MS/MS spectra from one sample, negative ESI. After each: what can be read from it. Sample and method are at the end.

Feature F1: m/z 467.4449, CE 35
(78.1032,0.05) (106.0504,0.04) (160.1356,0.05) (199.1690,0.19)[C12H23O2-] (227.2003,0.96)[C14H27O2-] (255.2316,0.11)[C16H31O2-] (393.3911,0.05) (413.9762,0.05) (443.0657,0.05) (444.5286,0.05) (467.4445,1.00)[C30H59O3- precursor]
Annotation: C30H59O3-; most likely C30H60O3 as [M-H]-. No structure assigned. Class: Fatty Acyls. Eluted at 6.2 min.
Candidates for C30H60O3 [M-H]-, with the chance of each: 0.07 16-hydroxyhexadecyl tetradecanoate, CCCCCCCCCCCCCC(=O)OCCCCCCCCCCCCCCCCO; 0.04 2-hydroxyhexadecyl tetradecanoate, CCCCCCCCCCCCCCC(O)COC(=O)CCCCCCCCCCCCC; 0.89 none of these

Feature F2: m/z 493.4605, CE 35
(89.0241,0.03)[C3H5O3-] (143.1069,0.02) (209.1903,0.02) (225.1849,0.06)[C14H25O2-] (227.2005,0.67)[C14H27O2-] (253.2160,0.16)[C16H29O2-] (255.2318,0.13)[C16H31O2-] (493.4606,1.00)[C32H61O3- precursor]
Annotation: Tentative composition C32H61O3-. Eluted at 6.4 min.
Candidates for C32H62O3 [M-H]-, with the chance of each: 0.42 [(Z,12R)-12-hydroxyoctadec-9-enyl] tetradecanoate, CCCCCCCCCCCCCC(=O)OCCCCCCCCC=CCC(O)CCCCCC; 0.04 14-hydroxytetradecyl (Z)-octadec-9-enoate, CCCCCCCCC=CCCCCCCCC(=O)OCCCCCCCCCCCCCCO; 0.54 none of these

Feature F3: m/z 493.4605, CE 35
(227.2004,0.79)[C14H27O2-] (253.2160,0.09)[C16H29O2-] (255.2317,0.04)[C16H31O2-] (493.4604,1.00)[C32H61O3- precursor]
Annotation: Tentative composition C32H61O3-. Eluted at 6.3 min.
Candidates for C32H62O3 [M-H]-, with the chance of each: 0.42 [(Z,12R)-12-hydroxyoctadec-9-enyl] tetradecanoate, CCCCCCCCCCCCCC(=O)OCCCCCCCCC=CCC(O)CCCCCC; 0.04 14-hydroxytetradecyl (Z)-octadec-9-enoate, CCCCCCCCC=CCCCCCCCC(=O)OCCCCCCCCCCCCCCO; 0.54 none of these

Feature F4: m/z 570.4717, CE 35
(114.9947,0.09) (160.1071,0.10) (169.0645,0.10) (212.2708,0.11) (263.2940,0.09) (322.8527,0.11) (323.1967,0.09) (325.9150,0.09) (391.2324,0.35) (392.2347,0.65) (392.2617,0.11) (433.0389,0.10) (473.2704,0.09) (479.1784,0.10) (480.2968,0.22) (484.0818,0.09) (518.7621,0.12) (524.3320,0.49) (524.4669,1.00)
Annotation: Tentative composition C33H64NO6-. A better scan would help confirm this. Some main peaks are unassigned, so the spectrum may be mixed. Eluted at 6.3 min.

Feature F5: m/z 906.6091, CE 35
(102.8728,0.06) (106.9923,0.06) (158.2071,0.09) (170.1605,0.09) (199.1672,0.09) (445.9636,0.11) (546.1392,0.11) (579.8994,0.12) (838.5521,0.13)[C42H80NO15- (C5H8 lost)] (860.6068,1.00)[C46H86NO13- (CH2O2 lost)]
Annotation: Tentative composition C47H88NO15-. A better scan would help confirm this. Eluted at 6.3 min.

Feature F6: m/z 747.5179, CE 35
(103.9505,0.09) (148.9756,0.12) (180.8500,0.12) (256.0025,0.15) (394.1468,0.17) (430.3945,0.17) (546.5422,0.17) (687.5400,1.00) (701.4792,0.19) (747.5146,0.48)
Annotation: Tentative composition C40H76O10P-. A better scan would help confirm this. Eluted at 6.3 min.

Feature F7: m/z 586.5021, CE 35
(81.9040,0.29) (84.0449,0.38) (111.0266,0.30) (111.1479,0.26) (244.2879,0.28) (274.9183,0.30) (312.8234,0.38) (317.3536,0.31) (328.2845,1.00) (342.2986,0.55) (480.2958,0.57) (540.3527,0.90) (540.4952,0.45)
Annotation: Tentative composition C34H68NO6-. A better scan would help confirm this. Some main peaks are unassigned, so the spectrum may be mixed. Eluted at 6.4 min.

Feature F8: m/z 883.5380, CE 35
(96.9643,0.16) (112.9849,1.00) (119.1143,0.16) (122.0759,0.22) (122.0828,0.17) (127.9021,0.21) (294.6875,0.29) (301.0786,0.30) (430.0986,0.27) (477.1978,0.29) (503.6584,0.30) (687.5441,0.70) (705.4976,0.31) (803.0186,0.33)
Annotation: Tentative composition C47H80O13P-. A better scan would help confirm this. Some main peaks are unassigned, so the spectrum may be mixed. Eluted at 6.4 min.

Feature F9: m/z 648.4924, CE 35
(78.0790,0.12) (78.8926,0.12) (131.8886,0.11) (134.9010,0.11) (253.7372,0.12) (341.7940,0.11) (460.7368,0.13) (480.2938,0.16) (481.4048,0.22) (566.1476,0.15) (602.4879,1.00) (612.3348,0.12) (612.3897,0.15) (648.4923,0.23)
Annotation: Composition C37H66N3O6-; not identified further. A better scan would help confirm this. The spectrum may be mixed. Eluted at 6.3 min.

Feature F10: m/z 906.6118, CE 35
(93.9267,0.05) (115.8486,0.07) (143.8687,0.09) (271.0630,0.10) (436.8720,0.11) (725.9341,0.10) (838.5515,0.14)[C46H81NO10P- (C5H8 lost)] (860.6062,1.00)[C50H87NO8P- (CH2O2 lost)]
Annotation: Tentative composition C51H89NO10P-. A better scan would help confirm this. Eluted at 6.4 min.

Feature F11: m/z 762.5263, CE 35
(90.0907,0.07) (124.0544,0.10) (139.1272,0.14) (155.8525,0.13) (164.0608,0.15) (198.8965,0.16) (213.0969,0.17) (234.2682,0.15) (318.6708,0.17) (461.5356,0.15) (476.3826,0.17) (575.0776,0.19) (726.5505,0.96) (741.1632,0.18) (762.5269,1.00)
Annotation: Mass differences fit HCl to 726.5505. Eluted at 6.4 min.

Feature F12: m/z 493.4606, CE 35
(81.0381,0.03) (100.9330,0.04) (162.0635,0.03) (176.2039,0.03) (202.0945,0.03) (227.2003,0.63)[C14H27O2-] (239.7953,0.03) (253.2158,0.29)[C16H29O2-] (255.2315,0.14)[C16H31O2-] (281.2467,0.08)[C18H33O2-] (358.2505,0.03) (380.3459,0.03) (493.4610,1.00)[C32H61O3- precursor]
Annotation: Tentative composition C32H61O3-. Eluted at 6.3 min.
Candidates for C32H62O3 [M-H]-, with the chance of each: 0.42 [(Z,12R)-12-hydroxyoctadec-9-enyl] tetradecanoate, CCCCCCCCCCCCCC(=O)OCCCCCCCCC=CCC(O)CCCCCC; 0.04 14-hydroxytetradecyl (Z)-octadec-9-enoate, CCCCCCCCC=CCCCCCCCC(=O)OCCCCCCCCCCCCCCO; 0.54 none of these

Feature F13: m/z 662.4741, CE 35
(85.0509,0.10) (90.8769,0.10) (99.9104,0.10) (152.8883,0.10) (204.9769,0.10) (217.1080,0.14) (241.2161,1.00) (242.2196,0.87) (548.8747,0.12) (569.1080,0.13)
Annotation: C35H69NO8P-; most likely C35H70NO8P as [M-H]-. No structure assigned. Eluted at 6.3 min.

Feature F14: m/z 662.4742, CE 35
(179.1366,0.09) (241.2161,1.00)[C15H29O2-] (285.2987,0.08) (305.2957,0.08) (355.9280,0.10) (385.9874,0.07) (406.7098,0.10) (416.9950,0.10) (484.2983,0.12)[C22H47NO8P-] (528.6915,0.08) (563.4302,0.09) (595.6309,0.11) (662.4750,0.56)[C35H69NO8P- precursor]
Annotation: Probably PE 30:0, C35H70NO8P, as [M-H]-. Eluted at 6.3 min.

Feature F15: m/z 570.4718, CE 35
(138.0116,0.04) (197.1903,0.08)[C13H25O-] (211.2649,0.04) (268.2269,0.05)[C16H30NO2-] (295.1016,0.04) (391.2322,0.08) (392.2355,0.18) (397.8542,0.04) (457.8907,0.04) (482.3027,0.05) (524.3300,0.08) (524.4669,1.00)[C32H62NO4- (CH2O2 lost)]
Annotation: Tentative composition C33H64NO6-. Eluted at 6.2 min.

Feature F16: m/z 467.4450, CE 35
(146.1002,0.17) (163.8582,0.13) (199.1688,0.26)[C12H23O2-] (227.2005,0.97)[C14H27O2-] (296.8949,0.13) (467.4449,1.00)[C30H59O3- precursor]
Annotation: C30H59O3-; most likely C30H60O3 as [M-H]-. No structure assigned. Class: Fatty Acyls. A better scan would help confirm this. Eluted at 6.3 min.

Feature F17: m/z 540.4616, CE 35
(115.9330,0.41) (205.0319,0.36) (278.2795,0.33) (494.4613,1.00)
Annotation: Tentative composition C32H62NO5-. A better scan would help confirm this. Some main peaks are unassigned, so the spectrum may be mixed. Eluted at 6.3 min.

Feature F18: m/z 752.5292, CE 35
(110.9973,0.04) (112.9851,0.05) (158.1957,0.05) (160.0605,0.05)[C6H10NO4-] (178.0707,0.05)[C6H12NO5-] (287.9301,0.05) (653.5784,0.06) (675.2151,0.07) (706.5231,1.00)[C41H72NO8- (CH2O2 lost)] (752.5307,0.07)[C42H74NO10- precursor]
Annotation: Tentative composition C42H74NO10-. Eluted at 6.3 min.

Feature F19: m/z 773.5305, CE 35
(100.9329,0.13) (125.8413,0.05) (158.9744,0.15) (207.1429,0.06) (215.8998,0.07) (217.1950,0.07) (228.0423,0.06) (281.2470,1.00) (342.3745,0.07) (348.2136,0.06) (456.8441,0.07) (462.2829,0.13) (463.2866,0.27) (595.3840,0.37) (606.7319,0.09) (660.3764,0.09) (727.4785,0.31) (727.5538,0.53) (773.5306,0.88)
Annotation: Composition C42H78O10P-; not identified further. A better scan would help confirm this. Eluted at 6.2 min.

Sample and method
Organism: Homo sapiens
Mass spectrometer: Obitrap ID-X Tribrid
Method: HILIC, negative ESI, metabolomics
Decomposition stage: Skeletonised
Material: tibial bone
Time: 219 days post-mortem
Clinical group: deceased body donor
Data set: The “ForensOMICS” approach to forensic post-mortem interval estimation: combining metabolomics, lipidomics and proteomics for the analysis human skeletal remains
